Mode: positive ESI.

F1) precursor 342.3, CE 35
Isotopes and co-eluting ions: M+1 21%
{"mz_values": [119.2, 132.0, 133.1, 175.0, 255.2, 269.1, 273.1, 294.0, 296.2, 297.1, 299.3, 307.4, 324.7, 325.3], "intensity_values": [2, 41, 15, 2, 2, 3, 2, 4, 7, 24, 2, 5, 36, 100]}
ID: Tentative composition C20H40NO3+. The call may need more than this one scan. tR 6011 s.

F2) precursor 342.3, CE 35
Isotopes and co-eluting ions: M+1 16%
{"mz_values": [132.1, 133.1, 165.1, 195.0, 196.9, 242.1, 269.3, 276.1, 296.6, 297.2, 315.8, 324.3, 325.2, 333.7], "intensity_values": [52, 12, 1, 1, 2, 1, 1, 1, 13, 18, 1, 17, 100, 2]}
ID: Tentative composition C20H40NO3+. The call may need more than this one scan. tR 6013 s.

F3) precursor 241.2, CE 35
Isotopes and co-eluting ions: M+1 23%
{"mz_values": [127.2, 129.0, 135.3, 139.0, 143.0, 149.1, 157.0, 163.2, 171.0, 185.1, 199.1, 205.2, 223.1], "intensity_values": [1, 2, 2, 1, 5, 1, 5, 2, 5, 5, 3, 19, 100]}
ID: Tentative composition C15H29O2+. The call may need more than this one scan. tR 6013 s.

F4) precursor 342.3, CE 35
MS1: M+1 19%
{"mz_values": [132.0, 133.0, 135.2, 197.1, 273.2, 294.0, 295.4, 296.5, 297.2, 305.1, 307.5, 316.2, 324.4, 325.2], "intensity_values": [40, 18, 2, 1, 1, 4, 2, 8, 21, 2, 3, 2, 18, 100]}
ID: Tentative composition C20H40NO3+. The call may need more than this one scan. tR 6015 s.

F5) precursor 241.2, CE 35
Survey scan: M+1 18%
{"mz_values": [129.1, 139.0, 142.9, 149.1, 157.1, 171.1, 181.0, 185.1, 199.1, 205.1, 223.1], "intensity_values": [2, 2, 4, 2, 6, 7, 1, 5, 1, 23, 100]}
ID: Tentative composition C15H29O2+. The call may need more than this one scan. tR 6016 s.

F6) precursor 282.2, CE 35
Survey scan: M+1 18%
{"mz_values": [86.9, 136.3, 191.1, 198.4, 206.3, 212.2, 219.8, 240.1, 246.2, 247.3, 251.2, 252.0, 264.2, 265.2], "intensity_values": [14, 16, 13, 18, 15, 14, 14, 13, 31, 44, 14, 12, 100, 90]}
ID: Tentative composition C17H32NO2+. The call may need more than this one scan. tR 6018 s.

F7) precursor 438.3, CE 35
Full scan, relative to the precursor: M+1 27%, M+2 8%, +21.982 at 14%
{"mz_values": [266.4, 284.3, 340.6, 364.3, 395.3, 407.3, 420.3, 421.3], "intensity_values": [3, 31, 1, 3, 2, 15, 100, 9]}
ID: Tentative composition C21H45NO6P+. The call may need more than this one scan. tR 6019 s.

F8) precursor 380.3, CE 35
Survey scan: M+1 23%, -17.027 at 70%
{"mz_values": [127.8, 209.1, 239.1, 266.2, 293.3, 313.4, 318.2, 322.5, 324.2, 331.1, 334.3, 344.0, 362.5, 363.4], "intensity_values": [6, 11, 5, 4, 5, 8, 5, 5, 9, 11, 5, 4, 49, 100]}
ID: Tentative composition C20H46NO5+. Another ion of the same compound would help confirm this. tR 6021 s.

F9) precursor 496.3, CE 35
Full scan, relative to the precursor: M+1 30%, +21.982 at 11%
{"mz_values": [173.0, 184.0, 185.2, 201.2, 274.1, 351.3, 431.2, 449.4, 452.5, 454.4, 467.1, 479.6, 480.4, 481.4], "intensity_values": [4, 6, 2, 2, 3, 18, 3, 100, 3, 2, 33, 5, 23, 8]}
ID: Tentative composition C24H51NO7P+. The call may need more than this one scan. tR 6024 s.

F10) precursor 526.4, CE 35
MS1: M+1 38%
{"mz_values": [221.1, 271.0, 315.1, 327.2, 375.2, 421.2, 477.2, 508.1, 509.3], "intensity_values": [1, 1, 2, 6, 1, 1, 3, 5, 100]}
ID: Tentative composition C27H60NO8+. The call may need more than this one scan. tR 6026 s.

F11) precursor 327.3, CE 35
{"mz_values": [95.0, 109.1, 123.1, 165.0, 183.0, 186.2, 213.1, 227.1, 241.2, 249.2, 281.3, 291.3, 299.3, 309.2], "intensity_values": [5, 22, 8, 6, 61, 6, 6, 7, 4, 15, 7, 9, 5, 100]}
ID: Tentative composition C19H35O4+. The call may need more than this one scan. The spectrum may be mixed. tR 6028 s.

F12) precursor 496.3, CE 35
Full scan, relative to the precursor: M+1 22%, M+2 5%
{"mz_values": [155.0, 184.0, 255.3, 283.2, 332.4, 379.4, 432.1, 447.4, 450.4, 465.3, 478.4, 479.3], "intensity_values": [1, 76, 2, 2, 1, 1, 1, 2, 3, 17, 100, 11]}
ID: Tentative composition C24H51NO7P+. This scan alone may not settle the call. tR 6031 s.

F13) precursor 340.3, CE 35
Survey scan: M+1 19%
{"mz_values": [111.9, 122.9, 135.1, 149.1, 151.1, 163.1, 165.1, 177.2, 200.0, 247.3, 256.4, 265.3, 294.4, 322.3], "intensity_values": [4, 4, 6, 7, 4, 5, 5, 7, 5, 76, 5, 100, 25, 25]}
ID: Tentative composition C20H38NO3+. The call may need more than this one scan. tR 6033 s.

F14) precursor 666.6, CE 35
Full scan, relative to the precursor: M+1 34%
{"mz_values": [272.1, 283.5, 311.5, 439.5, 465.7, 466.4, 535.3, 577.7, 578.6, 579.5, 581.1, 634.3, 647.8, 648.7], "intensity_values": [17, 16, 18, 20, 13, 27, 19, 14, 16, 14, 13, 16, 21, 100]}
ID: Tentative composition C41H80NO5+. The call may need more than this one scan. tR 6033 s.

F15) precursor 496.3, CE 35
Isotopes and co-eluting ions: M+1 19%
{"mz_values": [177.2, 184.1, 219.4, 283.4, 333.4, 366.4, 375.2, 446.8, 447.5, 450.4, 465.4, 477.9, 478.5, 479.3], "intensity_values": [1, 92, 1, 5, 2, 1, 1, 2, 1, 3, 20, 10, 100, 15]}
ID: Tentative composition C24H51NO7P+. This scan alone may not settle the call. tR 6035 s.

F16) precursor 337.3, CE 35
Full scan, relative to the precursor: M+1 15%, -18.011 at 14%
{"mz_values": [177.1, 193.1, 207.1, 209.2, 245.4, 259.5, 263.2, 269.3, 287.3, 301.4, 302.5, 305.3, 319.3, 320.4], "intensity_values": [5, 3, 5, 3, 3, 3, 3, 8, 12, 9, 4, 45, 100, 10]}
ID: Tentative composition C21H37O3+. The call may need more than this one scan. tR 6060 s.

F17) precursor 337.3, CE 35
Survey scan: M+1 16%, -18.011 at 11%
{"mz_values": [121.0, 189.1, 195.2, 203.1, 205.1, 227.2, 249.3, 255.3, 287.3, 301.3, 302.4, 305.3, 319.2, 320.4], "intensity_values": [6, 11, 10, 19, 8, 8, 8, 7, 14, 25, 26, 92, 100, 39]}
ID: Tentative composition C21H37O3+. The call may need more than this one scan. tR 6061 s.

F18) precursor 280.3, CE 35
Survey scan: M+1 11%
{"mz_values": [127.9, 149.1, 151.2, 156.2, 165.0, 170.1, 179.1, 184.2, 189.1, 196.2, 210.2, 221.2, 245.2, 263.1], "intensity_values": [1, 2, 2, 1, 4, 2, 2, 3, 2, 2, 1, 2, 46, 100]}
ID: Tentative composition C18H34NO+. The call may need more than this one scan. tR 6065 s.

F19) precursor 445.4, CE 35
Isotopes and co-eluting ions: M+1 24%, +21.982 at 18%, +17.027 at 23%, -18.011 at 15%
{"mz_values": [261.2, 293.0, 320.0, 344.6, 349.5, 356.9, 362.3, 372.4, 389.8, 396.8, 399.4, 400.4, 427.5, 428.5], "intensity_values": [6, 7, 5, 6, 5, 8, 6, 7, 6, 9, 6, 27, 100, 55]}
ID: Tentative composition C25H49O6+. The call may need more than this one scan. tR 6065 s.

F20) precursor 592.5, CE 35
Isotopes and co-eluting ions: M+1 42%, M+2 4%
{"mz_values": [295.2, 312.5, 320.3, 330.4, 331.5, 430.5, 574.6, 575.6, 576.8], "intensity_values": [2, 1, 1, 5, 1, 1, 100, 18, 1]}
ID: Reads as inorganic or metal-containing ion. This scan alone may not settle the call. (p = 0.78). tR 6067 s.

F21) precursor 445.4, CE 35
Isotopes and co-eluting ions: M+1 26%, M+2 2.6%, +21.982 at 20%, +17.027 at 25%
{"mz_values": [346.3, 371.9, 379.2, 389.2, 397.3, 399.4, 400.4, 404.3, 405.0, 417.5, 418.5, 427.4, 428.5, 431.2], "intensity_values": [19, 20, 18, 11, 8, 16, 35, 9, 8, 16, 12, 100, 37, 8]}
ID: Tentative composition C25H49O6+. The call may need more than this one scan. tR 6067 s.

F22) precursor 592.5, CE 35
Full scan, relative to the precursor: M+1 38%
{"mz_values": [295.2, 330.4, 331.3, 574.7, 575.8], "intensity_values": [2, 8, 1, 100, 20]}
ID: Reads as inorganic or metal-containing ion. This scan alone may not settle the call. (p = 0.78). tR 6068 s.

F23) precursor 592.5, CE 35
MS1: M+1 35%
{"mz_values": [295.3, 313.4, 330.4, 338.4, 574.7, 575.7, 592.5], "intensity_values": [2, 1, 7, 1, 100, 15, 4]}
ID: Reads as inorganic or metal-containing ion. This scan alone may not settle the call. (p = 0.78). tR 6071 s.

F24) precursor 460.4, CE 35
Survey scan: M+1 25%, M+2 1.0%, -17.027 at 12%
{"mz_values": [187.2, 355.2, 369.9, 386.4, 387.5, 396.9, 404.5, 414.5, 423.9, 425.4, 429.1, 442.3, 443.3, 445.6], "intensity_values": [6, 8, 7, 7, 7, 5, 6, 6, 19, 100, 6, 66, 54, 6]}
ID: Tentative composition C25H50NO6+. The call may need more than this one scan. tR 6094 s.

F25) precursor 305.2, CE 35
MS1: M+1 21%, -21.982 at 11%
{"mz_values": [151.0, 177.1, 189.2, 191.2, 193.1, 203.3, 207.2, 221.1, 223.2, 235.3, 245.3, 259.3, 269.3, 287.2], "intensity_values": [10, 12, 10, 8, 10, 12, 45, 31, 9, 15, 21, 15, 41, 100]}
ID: Tentative composition C20H33O2+. The call may need more than this one scan. tR 6094 s.

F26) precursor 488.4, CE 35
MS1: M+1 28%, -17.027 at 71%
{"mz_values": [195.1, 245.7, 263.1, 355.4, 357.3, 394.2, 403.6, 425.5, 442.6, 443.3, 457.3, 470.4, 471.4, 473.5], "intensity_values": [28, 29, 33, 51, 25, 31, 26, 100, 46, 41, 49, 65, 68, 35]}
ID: Tentative composition C27H54NO6+. The call may need more than this one scan. tR 6095 s.

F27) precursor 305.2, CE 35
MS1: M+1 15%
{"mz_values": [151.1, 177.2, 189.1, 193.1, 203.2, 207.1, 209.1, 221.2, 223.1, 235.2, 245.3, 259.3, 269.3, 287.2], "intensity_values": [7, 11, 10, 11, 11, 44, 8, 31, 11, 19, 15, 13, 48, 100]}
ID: Tentative composition C20H33O2+. The call may need more than this one scan. tR 6095 s.

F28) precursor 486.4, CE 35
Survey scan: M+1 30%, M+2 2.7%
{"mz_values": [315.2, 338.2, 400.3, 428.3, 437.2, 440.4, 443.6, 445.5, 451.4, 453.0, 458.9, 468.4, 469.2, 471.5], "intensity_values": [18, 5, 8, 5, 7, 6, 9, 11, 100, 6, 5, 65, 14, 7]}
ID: Tentative composition C27H52NO6+. The call may need more than this one scan. tR 6099 s.

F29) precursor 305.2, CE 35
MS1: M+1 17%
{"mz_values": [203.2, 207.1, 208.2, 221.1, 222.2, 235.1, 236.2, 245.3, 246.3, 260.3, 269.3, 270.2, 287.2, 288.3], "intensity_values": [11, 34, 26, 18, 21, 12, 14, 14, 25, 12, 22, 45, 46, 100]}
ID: Tentative composition C20H33O2+. The call may need more than this one scan. tR 6100 s.

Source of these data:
Listed for the study as a whole: food metagenome, blank sample
Acquired on: LTQ-FT (Thermo Fisher Scientific)
This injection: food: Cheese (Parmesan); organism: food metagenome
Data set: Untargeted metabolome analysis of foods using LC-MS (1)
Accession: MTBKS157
